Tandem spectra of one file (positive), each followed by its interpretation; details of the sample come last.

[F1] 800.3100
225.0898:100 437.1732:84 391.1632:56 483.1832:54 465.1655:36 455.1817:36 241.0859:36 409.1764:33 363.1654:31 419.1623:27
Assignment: Tentative composition C40H50NO16+. This scan alone may not settle the call. tR 10.4 min.
Peak formulas, by exact mass: 483.1832 = C23H31O11+; 455.1817 = C29H27O5+; 437.1732 = C29H25O4+; 419.1623 = C29H23O3+; 409.1764 = C28H25O3+; 391.1632 = C20H25NO7+•; 241.0859 = C15H13O3+

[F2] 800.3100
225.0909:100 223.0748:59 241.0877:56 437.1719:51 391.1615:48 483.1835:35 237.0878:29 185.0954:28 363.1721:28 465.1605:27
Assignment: Tentative composition C40H50NO16+. This scan alone may not settle the call. tR 10.4 min.
Peak formulas, by exact mass: 483.1835 = C23H31O11+; 437.1719 = C29H25O4+; 391.1615 = C20H25NO7+•; 363.1721 = C27H23O+; 241.0877 = C18H11N+•; 223.0748 = C15H11O2+; 185.0954 = C13H13O+

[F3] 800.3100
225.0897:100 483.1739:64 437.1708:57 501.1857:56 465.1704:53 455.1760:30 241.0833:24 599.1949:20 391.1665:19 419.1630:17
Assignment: Tentative composition C40H50NO16+. tR 10.4 min.
Peak formulas, by exact mass: 599.1949 = C27H35O15+; 501.1857 = C30H29O7+; 465.1704 = C23H29O10+; 437.1708 = C29H25O4+; 419.1630 = C29H23O3+; 391.1665 = C28H23O2+; 241.0833 = C15H13O3+

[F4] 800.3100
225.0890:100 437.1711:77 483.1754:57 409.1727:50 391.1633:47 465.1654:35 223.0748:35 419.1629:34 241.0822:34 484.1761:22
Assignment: Tentative composition C40H50NO16+. This scan alone may not settle the call. tR 10.4 min.
Peak formulas, by exact mass: 483.1754 = C30H27O6+; 437.1711 = C29H25O4+; 419.1629 = C29H23O3+; 409.1727 = C20H27NO8+•; 391.1633 = C20H25NO7+•; 223.0748 = C15H11O2+

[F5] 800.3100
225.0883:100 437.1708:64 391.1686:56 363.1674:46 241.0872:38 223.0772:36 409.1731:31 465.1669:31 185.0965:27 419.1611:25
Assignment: Tentative composition C40H50NO16+. This scan alone may not settle the call. tR 10.5 min.
Peak formulas, by exact mass: 437.1708 = C29H25O4+; 419.1611 = C29H23O3+; 409.1731 = C20H27NO8+•; 391.1686 = C28H23O2+; 363.1674 = C19H25NO6+•; 241.0872 = C18H11N+•; 185.0965 = C13H13O+

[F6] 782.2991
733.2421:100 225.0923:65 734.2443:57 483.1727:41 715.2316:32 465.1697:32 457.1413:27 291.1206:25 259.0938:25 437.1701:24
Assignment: Tentative composition C40H48NO15+. This scan alone may not settle the call. tR 10.5 min.
Peak formulas, by exact mass: 734.2443 = C38H40NO14+ loss of C2H8O; 733.2421 = C39H41O14+ loss of CH7NO; 715.2316 = C39H39O13+ loss of CH9NO2; 483.1727 = C22H29NO11+•; 457.1413 = C16H27NO14+•; 437.1701 = C29H25O4+; 291.1206 = C16H19O5+; 259.0938 = C15H15O4+

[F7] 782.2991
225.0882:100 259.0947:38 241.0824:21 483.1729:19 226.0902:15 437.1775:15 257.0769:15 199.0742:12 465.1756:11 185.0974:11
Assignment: Tentative composition C40H48NO15+. tR 10.5 min.
Ranked candidates for C40H44O15 [M+NH4]+: COC(=O)C(C)=C1C(=O)C(O)C2(C)C3=C1C14OC(=O)C5=C1CC1C(O)(COC(=O)C(C)=CCOC(=O)C(O)CC(=O)OC5)C5CC5C1(C)C4CC3(O)C1CC12 13%; COC(=O)C(C)=C1C(=O)C(O)C2(C)C3=C1C14OC(=O)C5=C1CC1C(O)(COC(=O)C=C(C)COC(=O)CCC(=O)OC5)C5CC5C1(C)C4CC3(OO)C1CC12 9%; COC(=O)C(CO)=C1C(=O)C(O)C2(C)C3=C(CC4C5(OC(=O)C6=C5CC5C(O)(COC(=O)C(C)=CCOC(=O)C(O)CC(=O)OC6)C6CC6C54C)C13)C1CC12 9%; COC(=O)C(C)=C1C(=O)C(O)C2(C)C3=C1C14OC(=O)C5=C1CC1C(O)(COC(=O)C(C)=CCOC(=O)CCC(=O)OC5)C5CC5C1(C)C4CC3(OO)C1CC12 6%; other 63%
Peak formulas, by exact mass: 483.1729 = C22H29NO11+•; 437.1775 = C22H29O9+; 259.0947 = C15H15O4+; 199.0742 = C13H11O2+

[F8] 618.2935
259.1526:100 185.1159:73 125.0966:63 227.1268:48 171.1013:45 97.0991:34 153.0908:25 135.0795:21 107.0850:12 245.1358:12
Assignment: Likely formula C25H44O16 ([M+NH4]+, ion C25H48NO16+). This scan alone may not settle the call. tR 10.6 min.
Peak formulas, by exact mass: 259.1526 = C13H23O5+; 245.1358 = C12H21O5+; 227.1268 = C12H19O4+; 185.1159 = C10H17O3+; 171.1013 = C9H15O3+; 153.0908 = C9H13O2+; 135.0795 = C9H11O+; 125.0966 = C8H13O+; 107.0850 = C8H11+

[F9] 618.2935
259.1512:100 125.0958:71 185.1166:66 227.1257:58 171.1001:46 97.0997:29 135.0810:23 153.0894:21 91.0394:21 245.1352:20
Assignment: Likely formula C25H44O16 ([M+NH4]+, ion C25H48NO16+). Likely class: Glycerolipids. This scan alone may not settle the call. tR 10.6 min.
Peak formulas, by exact mass: 259.1512 = C13H23O5+; 245.1352 = C12H21O5+; 227.1257 = C12H19O4+; 185.1166 = C10H17O3+; 171.1001 = C9H15O3+; 153.0894 = C9H13O2+; 135.0810 = C9H11O+; 125.0958 = C8H13O+; 97.0997 = C7H13+; 91.0394 = C3H7O3+

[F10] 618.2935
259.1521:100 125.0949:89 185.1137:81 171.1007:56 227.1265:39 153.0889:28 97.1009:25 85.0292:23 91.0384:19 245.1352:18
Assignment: Likely formula C25H44O16 ([M+NH4]+, ion C25H48NO16+). This scan alone may not settle the call. tR 10.6 min.
Peak formulas, by exact mass: 259.1521 = C13H23O5+; 245.1352 = C12H21O5+; 227.1265 = C12H19O4+; 171.1007 = C9H15O3+; 125.0949 = C8H13O+; 97.1009 = C7H13+; 91.0384 = C3H7O3+; 85.0292 = C4H5O2+

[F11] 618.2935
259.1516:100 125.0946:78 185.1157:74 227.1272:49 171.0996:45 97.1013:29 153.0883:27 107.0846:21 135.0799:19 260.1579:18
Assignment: Likely formula C25H44O16 ([M+NH4]+, ion C25H48NO16+). This scan alone may not settle the call. tR 10.7 min.
Peak formulas, by exact mass: 259.1516 = C13H23O5+; 227.1272 = C12H19O4+; 185.1157 = C10H17O3+; 171.0996 = C9H15O3+; 135.0799 = C9H11O+; 125.0946 = C8H13O+; 107.0846 = C8H11+; 97.1013 = C7H13+

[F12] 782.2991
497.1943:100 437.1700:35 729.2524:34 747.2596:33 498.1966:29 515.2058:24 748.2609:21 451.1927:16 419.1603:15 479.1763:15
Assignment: Tentative composition C40H48NO15+. This scan alone may not settle the call. tR 11.5 min.
Peak formulas, by exact mass: 748.2609 = C39H42NO14+ loss of CH6O; 747.2596 = C40H43O14+ loss of H2O + NH3; 729.2524 = C40H41O13+ loss of 2 H2O + NH3; 497.1943 = C31H29O6+; 451.1927 = C23H31O9+; 437.1700 = C29H25O4+; 419.1603 = C29H23O3+

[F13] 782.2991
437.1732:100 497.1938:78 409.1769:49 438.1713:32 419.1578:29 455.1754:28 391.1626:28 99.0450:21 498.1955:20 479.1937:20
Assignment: Tentative composition C40H48NO15+. Likely class: Prenol lipids. tR 11.5 min.
Peak formulas, by exact mass: 497.1938 = C31H29O6+; 479.1937 = C17H35O15+; 455.1754 = C18H31O13+; 437.1732 = C29H25O4+; 419.1578 = C21H25NO8+•; 409.1769 = C28H25O3+; 391.1626 = C20H25NO7+•

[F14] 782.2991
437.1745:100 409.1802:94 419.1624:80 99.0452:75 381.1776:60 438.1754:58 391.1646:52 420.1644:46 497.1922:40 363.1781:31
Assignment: Tentative composition C40H48NO15+. tR 11.5 min.
Peak formulas, by exact mass: 497.1922 = C31H29O6+; 438.1754 = C21H28NO9+; 437.1745 = C29H25O4+; 420.1644 = C21H26NO8+; 419.1624 = C29H23O3+; 391.1646 = C28H23O2+; 381.1776 = C19H27NO7+•; 363.1781 = C20H27O6+

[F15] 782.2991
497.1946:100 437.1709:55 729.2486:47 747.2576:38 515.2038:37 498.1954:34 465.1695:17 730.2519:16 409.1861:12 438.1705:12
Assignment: Tentative composition C40H48NO15+. This scan alone may not settle the call. tR 11.5 min.
Peak formulas, by exact mass: 747.2576 = C40H43O14+ loss of H2O + NH3; 729.2486 = C40H41O13+ loss of 2 H2O + NH3; 515.2038 = C31H31O7+; 497.1946 = C31H29O6+; 437.1709 = C29H25O4+

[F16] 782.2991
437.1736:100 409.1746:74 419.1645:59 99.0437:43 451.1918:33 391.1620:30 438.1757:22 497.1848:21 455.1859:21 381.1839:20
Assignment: Tentative composition C40H48NO15+. This scan alone may not settle the call. tR 11.5 min.
Peak formulas, by exact mass: 497.1848 = C20H33O14+; 437.1736 = C29H25O4+; 409.1746 = C28H25O3+; 391.1620 = C20H25NO7+•; 381.1839 = C27H25O2+; 99.0437 = C5H7O2+

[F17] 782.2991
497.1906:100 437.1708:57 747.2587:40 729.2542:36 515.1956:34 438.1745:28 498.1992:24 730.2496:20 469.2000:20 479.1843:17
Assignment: Tentative composition C40H48NO15+. This scan alone may not settle the call. tR 11.6 min.
Peak formulas, by exact mass: 747.2587 = C40H43O14+ loss of H2O + NH3; 730.2496 = C39H40NO13+ loss of CH8O2; 729.2542 = C40H41O13+ loss of 2 H2O + NH3; 515.1956 = C20H35O15+; 498.1992 = C31H30O6+•; 497.1906 = C31H29O6+; 479.1843 = C31H27O5+; 469.2000 = C30H29O5+; 437.1708 = C29H25O4+

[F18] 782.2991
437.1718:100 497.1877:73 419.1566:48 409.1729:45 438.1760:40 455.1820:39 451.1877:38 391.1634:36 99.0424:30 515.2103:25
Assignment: Tentative composition C40H48NO15+. tR 11.6 min.
Peak formulas, by exact mass: 515.2103 = C24H35O12+; 455.1820 = C29H27O5+; 451.1877 = C30H27O4+; 437.1718 = C29H25O4+; 419.1566 = C21H25NO8+•; 409.1729 = C20H27NO8+•; 99.0424 = C5H7O2+

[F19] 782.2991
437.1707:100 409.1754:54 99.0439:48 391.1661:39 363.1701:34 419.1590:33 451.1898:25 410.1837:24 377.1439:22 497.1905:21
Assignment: Tentative composition C40H48NO15+. tR 11.6 min.
Peak formulas, by exact mass: 497.1905 = C31H29O6+; 451.1898 = C30H27O4+; 437.1707 = C29H25O4+; 419.1590 = C29H23O3+; 410.1837 = C28H26O3+•; 409.1754 = C28H25O3+; 391.1661 = C28H23O2+; 377.1439 = C16H25O10+; 363.1701 = C27H23O+; 99.0439 = C5H7O2+

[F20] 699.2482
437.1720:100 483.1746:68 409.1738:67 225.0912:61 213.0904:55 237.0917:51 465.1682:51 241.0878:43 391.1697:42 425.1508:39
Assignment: Unassigned. tR 11.6 min.

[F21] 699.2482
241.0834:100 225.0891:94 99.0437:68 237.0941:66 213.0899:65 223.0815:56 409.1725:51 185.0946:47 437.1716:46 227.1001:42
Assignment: No confident match or formula. tR 11.6 min.

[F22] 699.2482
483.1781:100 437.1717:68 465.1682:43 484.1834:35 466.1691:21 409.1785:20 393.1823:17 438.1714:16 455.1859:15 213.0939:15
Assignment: Tentative formulas, best first: C38H39N2O11+ (score 0.18, explains 92%). tR 11.6 min.

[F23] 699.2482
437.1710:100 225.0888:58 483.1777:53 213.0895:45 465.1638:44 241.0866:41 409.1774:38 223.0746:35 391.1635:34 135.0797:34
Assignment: No confident match or formula. tR 11.7 min.

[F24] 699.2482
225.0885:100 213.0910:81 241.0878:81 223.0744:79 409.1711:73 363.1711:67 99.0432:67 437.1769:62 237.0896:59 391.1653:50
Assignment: Tentative composition C32H43O17+. tR 11.7 min.
Peak formulas, by exact mass: 437.1769 = C22H29O9+; 409.1711 = C17H29O11+; 363.1711 = C27H23O+; 237.0896 = C16H13O2+; 223.0744 = C15H11O2+; 213.0910 = C14H13O2+; 99.0432 = C5H7O2+

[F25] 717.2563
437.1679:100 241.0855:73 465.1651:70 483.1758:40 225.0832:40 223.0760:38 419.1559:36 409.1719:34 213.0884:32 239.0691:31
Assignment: Unassigned. tR 11.7 min.

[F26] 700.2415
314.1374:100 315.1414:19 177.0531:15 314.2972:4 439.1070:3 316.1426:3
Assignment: Not annotated. tR 12.0 min.

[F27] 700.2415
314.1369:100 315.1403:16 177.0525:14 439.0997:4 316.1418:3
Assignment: Unassigned. tR 12.0 min.

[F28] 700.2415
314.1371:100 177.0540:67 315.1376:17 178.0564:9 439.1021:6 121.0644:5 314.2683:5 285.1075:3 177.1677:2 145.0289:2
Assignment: Not annotated. tR 12.0 min.

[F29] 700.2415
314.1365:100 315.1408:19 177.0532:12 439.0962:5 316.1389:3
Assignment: Tentative formulas, best first: C31H42NO17+ (score 0.46, explains 95%). tR 12.0 min.

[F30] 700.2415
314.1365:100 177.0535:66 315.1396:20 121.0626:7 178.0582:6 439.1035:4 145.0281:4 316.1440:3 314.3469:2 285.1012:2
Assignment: Unknown. tR 12.0 min.

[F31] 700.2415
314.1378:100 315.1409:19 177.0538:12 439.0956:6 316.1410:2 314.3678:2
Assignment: No confident match or formula. tR 12.1 min.

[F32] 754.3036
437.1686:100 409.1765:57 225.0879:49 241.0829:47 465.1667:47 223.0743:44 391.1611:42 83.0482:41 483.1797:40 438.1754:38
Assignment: Unassigned. tR 12.2 min.

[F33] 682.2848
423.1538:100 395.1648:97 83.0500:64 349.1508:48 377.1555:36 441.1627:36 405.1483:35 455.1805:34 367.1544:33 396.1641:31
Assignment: Fragments with one fitting formula: 83.0500 C5H7O+. tR 12.2 min.

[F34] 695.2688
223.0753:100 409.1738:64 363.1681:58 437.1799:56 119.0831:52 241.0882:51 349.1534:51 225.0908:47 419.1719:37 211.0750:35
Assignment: No annotation. tR 12.3 min.

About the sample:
Organism or sample type: Sarcandra hainanensis
Mass spectrometer: 6520B Q-TOF LC/MS
This injection: material: plant extract
Study: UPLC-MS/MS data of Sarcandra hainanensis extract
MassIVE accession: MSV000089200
